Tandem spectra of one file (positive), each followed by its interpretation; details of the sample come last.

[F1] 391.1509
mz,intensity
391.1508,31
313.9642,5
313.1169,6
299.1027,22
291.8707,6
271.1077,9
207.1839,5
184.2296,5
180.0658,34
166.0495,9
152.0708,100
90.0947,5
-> Candidate ion formulas, none certain: C19H23N2O7+ (score 0.14, explains 72%). By mass alone: 152.0708 C8H10NO2+. RT = 184 s

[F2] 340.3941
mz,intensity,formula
340.3938,100,precursor
311.7934,5,
95.0856,5,
91.9094,4,
76.0503,4,
71.0859,9,C5H11+
67.0545,4,
57.0704,16,C4H9+
57.0340,4,
-> Best ion formula, uncertain: C23H50N+. Class: Organonitrogen compounds. Confidence 0.76. RT = 457 s

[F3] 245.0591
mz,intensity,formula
245.0584,100,precursor
164.0716,13,C9H10NO2+ loss of H3NO2S
120.0447,35,C7H6NO+ loss of C2H7NO3S
92.0500,14,C6H6N+ loss of C3H7NO4S
86.0914,8,
-> Ion C9H13N2O4S+, likely [M+H]+ of C9H12N2O4S; structure open. Confidence 0.89. RT = 31 s.
Candidates for C9H12N2O4S [M+H]+, with the chance of each: O=C(Cc1cccnc1)NCCS(=O)(=O)O (in silico), p=0.13; other, p=0.87

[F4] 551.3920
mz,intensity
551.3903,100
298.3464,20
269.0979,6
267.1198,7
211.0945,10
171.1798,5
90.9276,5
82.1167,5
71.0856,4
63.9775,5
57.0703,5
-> By mass alone: 71.0856 C5H11+, 57.0703 C4H9+. RT = 536 s

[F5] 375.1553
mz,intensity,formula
375.1583,41,precursor
347.1608,100,C18H23N2O5+ loss of CO
332.1361,15,C17H20N2O5+•
315.1347,31,C17H19N2O4+ loss of C2H4O2
305.1919,8,
287.1381,32,C16H19N2O3+ loss of C3H4O3
272.1153,18,C15H16N2O3+•
259.1060,9,
255.1139,59,
70.9001,9,
-> Ion C19H23N2O6+, likely [M+H]+ of C19H22N2O6; structure open. Confidence 0.83. RT = 277 s.
Candidates for C19H22N2O6 [M+H]+, with the chance of each: Cc1c(C=O)[nH]c(Cc2[nH]c(C=O)c(C)c2CCC(=O)O)c1CCC(=O)O, p=0.27; COC(=O)CCc1c(C=O)[nH]c(C=C2NC(=O)C(CCC(=O)O)=C2C)c1C (in silico), p=0.04; COC(=O)CCc1c(C=C2NC(=O)C(C)=C2CCC(=O)O)[nH]c(C=O)c1C (in silico), p=0.03; other, p=0.66

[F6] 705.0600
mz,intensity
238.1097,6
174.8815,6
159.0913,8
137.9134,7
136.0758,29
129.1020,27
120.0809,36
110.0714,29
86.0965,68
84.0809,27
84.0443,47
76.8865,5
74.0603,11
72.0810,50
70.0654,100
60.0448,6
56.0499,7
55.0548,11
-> By mass alone: 159.0913 C10H11N2+, 136.0758 C8H10NO+, 129.1020 C6H13N2O+, 120.0809 C8H10N+, 110.0714 C5H8N3+, 86.0965 C5H12N+, 84.0809 C5H10N+, 84.0443 C4H6NO+, 74.0603 C3H8NO+, 72.0810 C4H10N+, 70.0654 C4H8N+, 60.0448 C2H6NO+, 56.0499 C3H6N+, 55.0548 C4H7+. Commonly read as 136.0758 (tyrosine immonium), 120.0809 (phenylalanine immonium), 110.0714 (histidine immonium), though other structures fit. RT = 268 s

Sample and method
Organism: Mus musculus
Instrument: Q Exactive
Study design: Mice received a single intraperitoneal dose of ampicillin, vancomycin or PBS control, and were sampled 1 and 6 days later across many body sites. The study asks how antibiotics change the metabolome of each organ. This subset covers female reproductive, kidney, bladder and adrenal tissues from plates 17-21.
Material: ovary
Method: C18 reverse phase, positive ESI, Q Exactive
Sex: female
Extract: methanol-water (1:1)
Project: ABX 3D Mouse Plates 17-21
